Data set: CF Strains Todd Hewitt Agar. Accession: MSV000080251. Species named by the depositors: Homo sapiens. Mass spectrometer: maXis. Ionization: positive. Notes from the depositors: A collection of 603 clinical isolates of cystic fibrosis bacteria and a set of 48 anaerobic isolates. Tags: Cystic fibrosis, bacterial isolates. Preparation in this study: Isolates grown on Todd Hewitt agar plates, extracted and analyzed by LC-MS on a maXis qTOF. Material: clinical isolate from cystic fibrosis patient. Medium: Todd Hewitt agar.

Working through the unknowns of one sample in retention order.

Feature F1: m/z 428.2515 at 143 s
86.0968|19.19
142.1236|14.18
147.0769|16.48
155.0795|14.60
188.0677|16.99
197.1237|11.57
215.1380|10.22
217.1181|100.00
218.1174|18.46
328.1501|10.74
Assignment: Small ions: 86.0968 C5H12N+. Possible markers: 86.0968 (leucine or isoleucine immonium). No formula scored well. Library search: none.

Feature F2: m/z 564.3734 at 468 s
113.0595|44.46 (C6H9O2+)
129.0556|100.00
153.1278|42.72 (C10H17O+)
171.0653|39.26 (C8H11O4+)
189.0766|47.73 (C8H13O5+)
215.1021|24.73
379.1714|57.47
380.1668|31.67
393.1854|47.73
501.3254|24.07
Assignment: Tentative composition C28H54NO10+. This ion alone may not settle the call. (p = 0.65)

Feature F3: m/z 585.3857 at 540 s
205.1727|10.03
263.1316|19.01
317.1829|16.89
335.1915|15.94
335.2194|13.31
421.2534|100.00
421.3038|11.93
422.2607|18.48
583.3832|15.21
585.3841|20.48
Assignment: No formula scored well. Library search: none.

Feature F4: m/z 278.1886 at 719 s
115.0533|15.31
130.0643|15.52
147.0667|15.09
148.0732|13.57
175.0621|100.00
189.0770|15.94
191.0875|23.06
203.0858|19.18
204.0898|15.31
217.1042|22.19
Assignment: No formula scored well. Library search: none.
